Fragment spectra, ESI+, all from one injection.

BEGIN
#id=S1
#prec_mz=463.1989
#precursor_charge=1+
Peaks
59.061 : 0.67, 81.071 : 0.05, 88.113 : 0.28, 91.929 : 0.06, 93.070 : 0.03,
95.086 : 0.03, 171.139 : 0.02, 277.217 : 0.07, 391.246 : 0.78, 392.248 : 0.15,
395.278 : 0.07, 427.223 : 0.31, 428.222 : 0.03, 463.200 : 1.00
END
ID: Mass differences fit HCl to 427.223. By mass alone: 88.113 C5H14N+, 81.071 C6H9+, 59.061 C2H7N2+. Retention 180 s.

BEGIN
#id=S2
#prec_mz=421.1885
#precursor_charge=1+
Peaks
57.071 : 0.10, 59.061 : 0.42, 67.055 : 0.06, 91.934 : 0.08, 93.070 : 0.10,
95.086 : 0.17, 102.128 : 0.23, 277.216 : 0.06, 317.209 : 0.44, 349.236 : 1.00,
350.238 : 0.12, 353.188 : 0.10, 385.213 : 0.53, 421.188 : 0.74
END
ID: Mass differences fit HCl to 385.213. By mass alone: 102.128 C6H16N+, 95.086 C7H11+, 93.070 C7H9+, 67.055 C5H7+, 59.061 C2H7N2+, 57.071 C4H9+. Retention 180 s.

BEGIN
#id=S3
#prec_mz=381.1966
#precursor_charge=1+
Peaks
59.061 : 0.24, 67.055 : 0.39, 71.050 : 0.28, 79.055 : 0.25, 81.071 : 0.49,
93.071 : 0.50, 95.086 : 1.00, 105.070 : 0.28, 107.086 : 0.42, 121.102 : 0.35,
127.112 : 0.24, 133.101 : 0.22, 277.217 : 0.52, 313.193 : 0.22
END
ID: By mass alone: 133.101 C10H13+, 121.102 C9H13+, 107.086 C8H11+, 105.070 C8H9+, 95.086 C7H11+, 93.071 C7H9+, 81.071 C6H9+, 79.055 C6H7+, 67.055 C5H7+, 59.061 C2H7N2+. Retention 180 s.

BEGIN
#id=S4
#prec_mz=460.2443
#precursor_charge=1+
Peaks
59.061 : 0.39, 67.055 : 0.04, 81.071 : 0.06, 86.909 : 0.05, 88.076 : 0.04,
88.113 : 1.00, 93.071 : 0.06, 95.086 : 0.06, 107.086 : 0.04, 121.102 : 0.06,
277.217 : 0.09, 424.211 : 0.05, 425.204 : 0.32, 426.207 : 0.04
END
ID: By mass alone: 121.102 C9H13+, 95.086 C7H11+, 93.071 C7H9+, 88.113 C5H14N+, 81.071 C6H9+, 59.061 C2H7N2+. Retention 182 s.

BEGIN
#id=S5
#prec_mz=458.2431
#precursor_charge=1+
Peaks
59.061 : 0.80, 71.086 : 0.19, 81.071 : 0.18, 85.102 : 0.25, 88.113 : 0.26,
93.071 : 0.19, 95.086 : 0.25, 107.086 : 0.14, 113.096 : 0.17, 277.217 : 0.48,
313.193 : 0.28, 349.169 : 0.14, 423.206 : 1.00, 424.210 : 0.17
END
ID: Mass differences fit H2O + NH3 to 423.206. By mass alone: 107.086 C8H11+, 95.086 C7H11+, 93.071 C7H9+, 88.113 C5H14N+, 85.102 C6H13+, 81.071 C6H9+, 71.086 C5H11+, 59.061 C2H7N2+. Formula candidates: C28H32N3O3+ (96% of fragment height); C20H36N5O5S+ (96% of fragment height). Retention 187 s.

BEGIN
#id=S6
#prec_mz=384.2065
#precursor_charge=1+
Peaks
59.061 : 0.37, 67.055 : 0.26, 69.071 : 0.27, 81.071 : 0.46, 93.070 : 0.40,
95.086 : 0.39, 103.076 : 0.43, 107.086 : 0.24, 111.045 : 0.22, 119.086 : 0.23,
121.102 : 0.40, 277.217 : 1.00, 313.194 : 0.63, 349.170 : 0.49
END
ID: Ion formula probably C18H36Cl2NO3+. (p = 0.59). Retention 187 s.
Peak formulas, by exact mass: 349.170 C18H31Cl2O2+ (loss of H2O + NH3); 121.102 C9H13+; 119.086 C9H11+; 111.045 C6H7O2+; 107.086 C8H11+; 103.076 C5H11O2+; 95.086 C7H11+; 93.070 C7H9+; 81.071 C6H9+; 69.071 C5H9+; 67.055 C5H7+

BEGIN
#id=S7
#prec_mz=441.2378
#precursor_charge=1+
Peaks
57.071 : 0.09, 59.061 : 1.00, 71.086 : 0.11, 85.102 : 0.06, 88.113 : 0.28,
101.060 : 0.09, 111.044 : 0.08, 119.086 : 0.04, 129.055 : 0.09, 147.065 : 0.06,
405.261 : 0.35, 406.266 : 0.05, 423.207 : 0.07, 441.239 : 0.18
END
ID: Mass differences fit HCl to 405.261. By mass alone: 88.113 C5H14N+, 85.102 C6H13+, 71.086 C5H11+, 59.061 C2H7N2+, 57.071 C4H9+. Retention 188 s.

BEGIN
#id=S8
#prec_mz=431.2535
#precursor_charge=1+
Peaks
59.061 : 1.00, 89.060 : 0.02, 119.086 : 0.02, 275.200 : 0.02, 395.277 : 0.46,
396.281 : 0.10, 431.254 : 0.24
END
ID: Mass differences fit HCl to 395.277. By mass alone: 59.061 C2H7N2+. Retention 189 s.

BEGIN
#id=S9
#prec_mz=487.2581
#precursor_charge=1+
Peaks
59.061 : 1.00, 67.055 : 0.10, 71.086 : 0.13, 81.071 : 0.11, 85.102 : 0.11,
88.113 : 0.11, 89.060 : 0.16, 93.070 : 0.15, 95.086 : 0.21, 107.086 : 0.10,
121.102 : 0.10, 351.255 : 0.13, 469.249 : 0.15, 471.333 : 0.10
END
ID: Mass differences fit H2O to 469.249. By mass alone: 121.102 C9H13+, 107.086 C8H11+, 95.086 C7H11+, 93.070 C7H9+, 89.060 C4H9O2+, 88.113 C5H14N+, 85.102 C6H13+, 81.071 C6H9+, 71.086 C5H11+, 67.055 C5H7+, 59.061 C2H7N2+. Often a marker: 89.060 (polyethylene glycol unit); isomers are possible. Retention 189 s.

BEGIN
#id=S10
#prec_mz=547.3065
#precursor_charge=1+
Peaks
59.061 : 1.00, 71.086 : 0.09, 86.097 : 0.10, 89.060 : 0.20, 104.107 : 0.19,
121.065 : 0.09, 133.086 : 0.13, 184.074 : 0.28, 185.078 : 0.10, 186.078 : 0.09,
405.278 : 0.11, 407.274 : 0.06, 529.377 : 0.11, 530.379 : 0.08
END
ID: By mass alone: 104.107 C5H14NO+, 89.060 C4H9O2+, 86.097 C5H12N+, 71.086 C5H11+, 59.061 C2H7N2+. Often a marker: 104.107 (choline), 89.060 (polyethylene glycol unit); isomers are possible. Retention 190 s.

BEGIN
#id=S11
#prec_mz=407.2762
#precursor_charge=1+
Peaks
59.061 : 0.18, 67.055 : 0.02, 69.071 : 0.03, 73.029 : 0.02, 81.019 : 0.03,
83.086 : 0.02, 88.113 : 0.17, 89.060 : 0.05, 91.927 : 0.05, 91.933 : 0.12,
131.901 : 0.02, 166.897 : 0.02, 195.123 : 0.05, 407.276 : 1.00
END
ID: By mass alone: 89.060 C4H9O2+, 88.113 C5H14N+, 83.086 C6H11+, 73.029 C3H5O2+, 69.071 C5H9+, 67.055 C5H7+, 59.061 C2H7N2+. Often a marker: 89.060 (polyethylene glycol unit); isomers are possible. Retention 193 s.

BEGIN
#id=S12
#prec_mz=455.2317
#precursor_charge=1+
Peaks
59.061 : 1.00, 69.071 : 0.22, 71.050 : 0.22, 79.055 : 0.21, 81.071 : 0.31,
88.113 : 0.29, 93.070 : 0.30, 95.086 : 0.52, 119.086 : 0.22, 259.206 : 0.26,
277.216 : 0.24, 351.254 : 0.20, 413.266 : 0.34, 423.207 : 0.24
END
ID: Mass differences fit CH4O to 423.207. By mass alone: 119.086 C9H11+, 95.086 C7H11+, 93.070 C7H9+, 88.113 C5H14N+, 81.071 C6H9+, 79.055 C6H7+, 69.071 C5H9+, 59.061 C2H7N2+. Retention 195 s.

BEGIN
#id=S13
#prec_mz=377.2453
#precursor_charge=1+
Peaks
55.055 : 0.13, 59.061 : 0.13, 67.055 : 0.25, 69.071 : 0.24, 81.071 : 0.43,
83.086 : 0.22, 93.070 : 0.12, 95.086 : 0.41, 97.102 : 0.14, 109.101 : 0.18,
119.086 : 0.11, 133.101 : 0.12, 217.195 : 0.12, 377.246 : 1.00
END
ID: By mass alone: 133.101 C10H13+, 119.086 C9H11+, 109.101 C8H13+, 97.102 C7H13+, 95.086 C7H11+, 93.070 C7H9+, 83.086 C6H11+, 81.071 C6H9+, 69.071 C5H9+, 67.055 C5H7+, 59.061 C2H7N2+, 55.055 C4H7+. Formula candidates: C19H38O5P+ (95% of fragment height); C26H33O2+ (95% of fragment height); C21H33N2O4+ (100% of fragment height). Retention 197 s.

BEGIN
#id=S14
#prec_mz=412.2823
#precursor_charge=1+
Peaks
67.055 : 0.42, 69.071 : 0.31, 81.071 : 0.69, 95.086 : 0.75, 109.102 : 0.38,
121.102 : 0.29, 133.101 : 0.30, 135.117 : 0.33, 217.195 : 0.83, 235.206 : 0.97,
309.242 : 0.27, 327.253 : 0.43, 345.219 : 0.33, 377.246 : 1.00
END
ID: Ion formula probably C26H38NO3+. This spectrum alone may not be enough to confirm it. (p = 0.60). Retention 202 s.
Peak formulas, by exact mass: 309.242 C19H33O3+; 235.206 C16H27O+; 217.195 C16H25+; 135.117 C10H15+; 133.101 C10H13+; 121.102 C9H13+; 109.102 C8H13+; 95.086 C7H11+; 81.071 C6H9+; 69.071 C5H9+; 67.055 C5H7+

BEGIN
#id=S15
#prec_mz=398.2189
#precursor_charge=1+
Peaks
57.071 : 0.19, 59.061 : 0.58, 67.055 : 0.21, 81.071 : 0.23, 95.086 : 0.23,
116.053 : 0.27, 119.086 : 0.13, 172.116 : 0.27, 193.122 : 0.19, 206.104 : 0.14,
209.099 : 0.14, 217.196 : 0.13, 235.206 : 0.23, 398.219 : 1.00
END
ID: By mass alone: 119.086 C9H11+, 95.086 C7H11+, 81.071 C6H9+, 67.055 C5H7+, 59.061 C2H7N2+, 57.071 C4H9+. Retention 202 s.

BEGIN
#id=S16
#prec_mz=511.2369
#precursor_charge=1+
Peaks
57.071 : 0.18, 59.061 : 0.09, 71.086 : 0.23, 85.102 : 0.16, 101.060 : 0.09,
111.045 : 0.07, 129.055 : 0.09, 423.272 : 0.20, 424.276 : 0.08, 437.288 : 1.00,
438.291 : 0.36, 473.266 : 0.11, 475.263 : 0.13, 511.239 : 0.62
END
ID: Mass differences fit HCl to 475.263. By mass alone: 85.102 C6H13+, 71.086 C5H11+, 59.061 C2H7N2+, 57.071 C4H9+. Retention 206 s.

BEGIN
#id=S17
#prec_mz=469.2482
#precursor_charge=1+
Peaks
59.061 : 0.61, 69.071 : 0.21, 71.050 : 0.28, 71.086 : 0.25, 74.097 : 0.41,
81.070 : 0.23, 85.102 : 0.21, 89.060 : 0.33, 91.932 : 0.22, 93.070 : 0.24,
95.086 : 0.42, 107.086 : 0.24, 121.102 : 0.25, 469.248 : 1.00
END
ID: By mass alone: 121.102 C9H13+, 107.086 C8H11+, 95.086 C7H11+, 93.070 C7H9+, 89.060 C4H9O2+, 85.102 C6H13+, 81.070 C6H9+, 74.097 C4H12N+, 71.086 C5H11+, 71.050 C4H7O+, 69.071 C5H9+, 59.061 C2H7N2+. Often a marker: 89.060 (polyethylene glycol unit); isomers are possible. Retention 208 s.

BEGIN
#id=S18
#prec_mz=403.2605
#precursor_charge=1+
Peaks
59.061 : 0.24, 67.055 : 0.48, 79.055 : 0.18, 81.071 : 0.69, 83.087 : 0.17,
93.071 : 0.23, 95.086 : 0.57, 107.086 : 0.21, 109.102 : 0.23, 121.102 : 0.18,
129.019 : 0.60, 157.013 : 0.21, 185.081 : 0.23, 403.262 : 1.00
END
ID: By mass alone: 121.102 C9H13+, 109.102 C8H13+, 107.086 C8H11+, 95.086 C7H11+, 93.071 C7H9+, 83.087 C6H11+, 81.071 C6H9+, 79.055 C6H7+, 67.055 C5H7+, 59.061 C2H7N2+. Formula candidates: C23H35N2O4+ (91% of fragment height). Retention 209 s.

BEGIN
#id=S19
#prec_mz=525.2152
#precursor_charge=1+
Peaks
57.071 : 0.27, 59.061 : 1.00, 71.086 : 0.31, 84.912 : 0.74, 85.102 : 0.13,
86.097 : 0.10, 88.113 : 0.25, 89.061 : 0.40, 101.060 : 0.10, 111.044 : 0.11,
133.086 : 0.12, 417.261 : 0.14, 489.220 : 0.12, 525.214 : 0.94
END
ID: By mass alone: 89.061 C4H9O2+, 88.113 C5H14N+, 86.097 C5H12N+, 85.102 C6H13+, 71.086 C5H11+, 59.061 C2H7N2+, 57.071 C4H9+. Often a marker: 89.061 (polyethylene glycol unit); isomers are possible. Retention 209 s.

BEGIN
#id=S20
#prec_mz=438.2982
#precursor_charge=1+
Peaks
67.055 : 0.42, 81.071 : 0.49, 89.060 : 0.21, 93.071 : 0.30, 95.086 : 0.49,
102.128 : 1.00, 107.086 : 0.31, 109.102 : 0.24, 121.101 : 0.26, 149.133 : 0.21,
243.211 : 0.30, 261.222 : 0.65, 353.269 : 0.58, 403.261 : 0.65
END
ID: Mass differences fit H2O + NH3 to 403.261. By mass alone: 149.133 C11H17+, 121.101 C9H13+, 109.102 C8H13+, 107.086 C8H11+, 102.128 C6H16N+, 95.086 C7H11+, 93.071 C7H9+, 89.060 C4H9O2+, 81.071 C6H9+, 67.055 C5H7+. Often a marker: 89.060 (polyethylene glycol unit); isomers are possible. Formula candidates: C21H45NO6P+ (96% of fragment height). Retention 225 s.

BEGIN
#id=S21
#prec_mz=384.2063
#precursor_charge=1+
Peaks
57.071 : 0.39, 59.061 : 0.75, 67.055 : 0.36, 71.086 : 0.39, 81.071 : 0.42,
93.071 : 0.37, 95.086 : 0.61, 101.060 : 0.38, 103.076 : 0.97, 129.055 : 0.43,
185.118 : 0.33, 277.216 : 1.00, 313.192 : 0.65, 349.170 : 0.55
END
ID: Ion formula probably C18H36Cl2NO3+. (p = 0.59). Retention 229 s.
Peak formulas, by exact mass: 349.170 C18H31Cl2O2+ (loss of H2O + NH3); 185.118 C10H17O3+; 129.055 C6H9O3+; 103.076 C5H11O2+; 101.060 C5H9O2+; 95.086 C7H11+; 93.071 C7H9+; 81.071 C6H9+; 71.086 C5H11+; 67.055 C5H7+; 57.071 C4H9+

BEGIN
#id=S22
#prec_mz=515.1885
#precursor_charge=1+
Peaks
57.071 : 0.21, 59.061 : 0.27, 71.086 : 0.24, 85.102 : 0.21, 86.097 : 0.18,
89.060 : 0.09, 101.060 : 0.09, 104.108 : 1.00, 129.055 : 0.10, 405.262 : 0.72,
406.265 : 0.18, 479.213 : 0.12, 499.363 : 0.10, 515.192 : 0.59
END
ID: Mass differences fit HCl to 479.213. By mass alone: 104.108 C5H14NO+, 89.060 C4H9O2+, 86.097 C5H12N+, 85.102 C6H13+, 71.086 C5H11+, 59.061 C2H7N2+, 57.071 C4H9+. Often a marker: 104.108 (choline); isomers are possible. Retention 235 s.

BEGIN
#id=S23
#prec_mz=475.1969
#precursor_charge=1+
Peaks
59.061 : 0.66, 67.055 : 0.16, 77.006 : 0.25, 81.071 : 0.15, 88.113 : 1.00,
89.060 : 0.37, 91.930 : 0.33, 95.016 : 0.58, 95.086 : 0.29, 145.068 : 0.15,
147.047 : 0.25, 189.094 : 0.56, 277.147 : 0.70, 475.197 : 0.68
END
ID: By mass alone: 95.086 C7H11+, 89.060 C4H9O2+, 88.113 C5H14N+, 81.071 C6H9+, 67.055 C5H7+, 59.061 C2H7N2+. Often a marker: 89.060 (polyethylene glycol unit); isomers are possible. Retention 235 s.

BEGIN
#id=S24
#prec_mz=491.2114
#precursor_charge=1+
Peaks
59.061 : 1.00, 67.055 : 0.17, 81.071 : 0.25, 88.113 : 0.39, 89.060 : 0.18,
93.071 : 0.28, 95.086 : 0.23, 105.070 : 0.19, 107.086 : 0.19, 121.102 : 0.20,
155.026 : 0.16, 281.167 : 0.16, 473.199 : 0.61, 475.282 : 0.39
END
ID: By mass alone: 121.102 C9H13+, 107.086 C8H11+, 105.070 C8H9+, 95.086 C7H11+, 93.071 C7H9+, 89.060 C4H9O2+, 88.113 C5H14N+, 81.071 C6H9+, 67.055 C5H7+, 59.061 C2H7N2+. Often a marker: 89.060 (polyethylene glycol unit); isomers are possible. Retention 236 s.

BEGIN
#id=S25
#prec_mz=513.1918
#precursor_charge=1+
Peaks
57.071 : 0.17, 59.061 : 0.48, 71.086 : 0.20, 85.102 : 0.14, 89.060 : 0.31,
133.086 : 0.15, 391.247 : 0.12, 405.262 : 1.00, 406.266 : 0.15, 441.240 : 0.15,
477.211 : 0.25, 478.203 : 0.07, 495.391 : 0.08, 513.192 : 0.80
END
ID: By mass alone: 89.060 C4H9O2+, 85.102 C6H13+, 71.086 C5H11+, 59.061 C2H7N2+, 57.071 C4H9+. Often a marker: 89.060 (polyethylene glycol unit); isomers are possible. Retention 238 s.

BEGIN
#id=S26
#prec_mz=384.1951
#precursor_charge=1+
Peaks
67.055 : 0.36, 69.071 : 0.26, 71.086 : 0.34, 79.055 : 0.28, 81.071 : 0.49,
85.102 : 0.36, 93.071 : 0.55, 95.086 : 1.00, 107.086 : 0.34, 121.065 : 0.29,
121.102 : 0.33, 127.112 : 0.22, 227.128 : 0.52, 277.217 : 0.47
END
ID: By mass alone: 121.102 C9H13+, 107.086 C8H11+, 95.086 C7H11+, 93.071 C7H9+, 85.102 C6H13+, 81.071 C6H9+, 79.055 C6H7+, 71.086 C5H11+, 69.071 C5H9+, 67.055 C5H7+. Formula candidates: C18H30N3O4S+ (100% of fragment height). Retention 240 s.

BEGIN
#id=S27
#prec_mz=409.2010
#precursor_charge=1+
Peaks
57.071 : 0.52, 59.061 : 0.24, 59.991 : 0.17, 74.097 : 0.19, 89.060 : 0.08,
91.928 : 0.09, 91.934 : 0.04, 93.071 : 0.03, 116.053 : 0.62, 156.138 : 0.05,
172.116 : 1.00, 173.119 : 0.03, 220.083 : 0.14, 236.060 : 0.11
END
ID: C18H37N2O2S3+; most likely C18H36N2O2S3 as [M+H]+. No structure assigned. (p = 0.79). Retention 240 s.
Peak formulas, by exact mass: 236.060 C9H18NS3+; 220.083 C9H18NOS2+; 172.116 C9H18NS+; 156.138 C9H18NO+; 116.053 C5H10NS+; 74.097 C4H12N+; 59.991 CH2NS+; 59.061 C2H7N2+; 57.071 C4H9+
Structure candidates for C18H36N2O2S3 [M+H]+, most likely first: CCCCN(CCCC)C(=S)OSOC(=S)N(CCCC)CCCC (in silico): 0.15; CCCCN(CCCC)C(=S)S(=O)(=O)C(=S)N(CCCC)CCCC (in silico): 0.03; other: 0.82

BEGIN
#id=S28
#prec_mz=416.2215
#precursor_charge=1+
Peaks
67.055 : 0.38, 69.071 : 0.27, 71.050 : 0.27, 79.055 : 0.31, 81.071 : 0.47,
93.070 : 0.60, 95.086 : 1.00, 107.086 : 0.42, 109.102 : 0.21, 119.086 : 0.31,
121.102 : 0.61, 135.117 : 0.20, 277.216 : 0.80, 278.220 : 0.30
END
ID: By mass alone: 135.117 C10H15+, 121.102 C9H13+, 119.086 C9H11+, 109.102 C8H13+, 107.086 C8H11+, 95.086 C7H11+, 93.070 C7H9+, 81.071 C6H9+, 79.055 C6H7+, 71.050 C4H7O+, 69.071 C5H9+, 67.055 C5H7+. Formula candidates: C19H34N3O5S+ (96% of fragment height). Retention 240 s.

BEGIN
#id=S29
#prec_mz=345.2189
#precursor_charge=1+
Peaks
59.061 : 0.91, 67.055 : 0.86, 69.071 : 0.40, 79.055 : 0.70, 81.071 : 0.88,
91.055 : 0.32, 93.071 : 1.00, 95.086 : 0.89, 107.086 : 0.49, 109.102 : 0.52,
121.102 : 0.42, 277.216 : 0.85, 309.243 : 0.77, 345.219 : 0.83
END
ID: Mass differences fit HCl to 309.243. By mass alone: 121.102 C9H13+, 109.102 C8H13+, 107.086 C8H11+, 95.086 C7H11+, 93.071 C7H9+, 91.055 C7H7+, 81.071 C6H9+, 79.055 C6H7+, 69.071 C5H9+, 67.055 C5H7+, 59.061 C2H7N2+. Often a marker: 91.055 (benzyl or tropylium); isomers are possible. Retention 241 s.

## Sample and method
Organism: Homo sapiens
Acquired on: Q-Exactive
Preparation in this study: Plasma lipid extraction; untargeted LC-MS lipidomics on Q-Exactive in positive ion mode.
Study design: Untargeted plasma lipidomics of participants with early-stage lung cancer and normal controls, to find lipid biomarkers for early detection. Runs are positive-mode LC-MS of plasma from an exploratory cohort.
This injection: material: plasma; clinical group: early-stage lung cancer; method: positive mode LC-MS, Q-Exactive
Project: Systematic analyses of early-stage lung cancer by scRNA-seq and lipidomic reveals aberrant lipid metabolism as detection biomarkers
